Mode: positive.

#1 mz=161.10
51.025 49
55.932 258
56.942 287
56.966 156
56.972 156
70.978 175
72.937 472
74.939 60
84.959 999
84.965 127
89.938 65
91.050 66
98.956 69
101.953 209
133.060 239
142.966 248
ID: Likely inorganic or metal-containing ion. This scan alone may not settle the call. RT 2.9 min.

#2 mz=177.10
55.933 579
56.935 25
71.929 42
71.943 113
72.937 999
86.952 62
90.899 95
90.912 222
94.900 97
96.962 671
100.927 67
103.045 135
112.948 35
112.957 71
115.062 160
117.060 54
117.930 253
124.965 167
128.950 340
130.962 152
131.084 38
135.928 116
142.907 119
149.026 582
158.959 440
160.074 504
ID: Likely inorganic or metal-containing ion. RT 2.9 min.

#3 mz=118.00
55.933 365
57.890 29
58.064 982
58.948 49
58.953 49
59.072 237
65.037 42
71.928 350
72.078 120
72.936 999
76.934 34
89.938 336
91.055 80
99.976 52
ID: Likely inorganic or metal-containing ion. RT 2.9 min.

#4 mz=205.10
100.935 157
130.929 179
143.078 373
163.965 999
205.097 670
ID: Likely inorganic or metal-containing ion. This scan alone may not settle the call. RT 2.9 min.

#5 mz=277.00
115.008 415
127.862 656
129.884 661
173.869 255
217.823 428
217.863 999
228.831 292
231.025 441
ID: Likely inorganic or metal-containing ion. RT 2.9 min.

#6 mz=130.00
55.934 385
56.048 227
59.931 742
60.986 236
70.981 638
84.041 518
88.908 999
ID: Likely inorganic or metal-containing ion. RT 2.9 min.

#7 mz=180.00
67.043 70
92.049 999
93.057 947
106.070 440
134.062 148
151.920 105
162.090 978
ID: Likely inorganic or metal-containing ion. This scan alone may not settle the call. RT 2.9 min.

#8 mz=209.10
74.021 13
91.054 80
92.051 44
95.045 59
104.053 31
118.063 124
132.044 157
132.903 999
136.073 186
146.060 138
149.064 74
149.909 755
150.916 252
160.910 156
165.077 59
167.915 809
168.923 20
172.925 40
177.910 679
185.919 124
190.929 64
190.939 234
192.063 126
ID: Likely inorganic or metal-containing ion. RT 2.9 min.

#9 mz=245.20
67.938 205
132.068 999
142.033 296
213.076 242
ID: Likely inorganic or metal-containing ion. This scan alone may not settle the call. RT 2.9 min.

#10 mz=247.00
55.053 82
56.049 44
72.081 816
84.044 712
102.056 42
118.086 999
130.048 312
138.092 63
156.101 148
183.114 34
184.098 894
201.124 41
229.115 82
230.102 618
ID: Likely inorganic or metal-containing ion. This scan alone may not settle the call. RT 2.9 min.

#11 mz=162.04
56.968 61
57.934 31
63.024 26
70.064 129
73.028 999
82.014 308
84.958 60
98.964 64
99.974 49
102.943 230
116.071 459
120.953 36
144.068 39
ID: Formula: undetermined. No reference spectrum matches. RT 2.9 min.

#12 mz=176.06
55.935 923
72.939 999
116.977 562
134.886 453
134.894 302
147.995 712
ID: Likely inorganic or metal-containing ion. This scan alone may not settle the call. RT 2.9 min.

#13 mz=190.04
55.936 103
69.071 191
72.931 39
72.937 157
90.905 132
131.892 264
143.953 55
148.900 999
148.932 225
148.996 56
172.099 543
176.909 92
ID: Likely inorganic or metal-containing ion. This scan alone may not settle the call. RT 2.9 min.

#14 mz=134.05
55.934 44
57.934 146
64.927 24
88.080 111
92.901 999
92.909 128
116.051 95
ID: Likely inorganic or metal-containing ion. This scan alone may not settle the call. RT 2.9 min.

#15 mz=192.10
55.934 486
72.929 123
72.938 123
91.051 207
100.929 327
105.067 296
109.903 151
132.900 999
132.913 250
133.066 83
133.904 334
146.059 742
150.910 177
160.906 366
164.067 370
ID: Likely inorganic or metal-containing ion. This scan alone may not settle the call. RT 2.9 min.

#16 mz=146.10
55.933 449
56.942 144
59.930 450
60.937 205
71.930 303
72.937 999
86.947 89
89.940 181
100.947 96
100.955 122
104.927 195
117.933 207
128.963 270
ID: Likely inorganic or metal-containing ion. RT 2.9 min.

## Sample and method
Sample origin: Mus musculus
MS platform: ABI Sciex 5600 TripleTOF
Study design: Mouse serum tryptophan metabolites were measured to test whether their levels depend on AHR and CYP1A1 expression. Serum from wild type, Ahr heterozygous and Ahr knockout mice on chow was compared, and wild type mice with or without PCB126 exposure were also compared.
Material: serum
Treatment: PCB126
Genotype: wild type
Sample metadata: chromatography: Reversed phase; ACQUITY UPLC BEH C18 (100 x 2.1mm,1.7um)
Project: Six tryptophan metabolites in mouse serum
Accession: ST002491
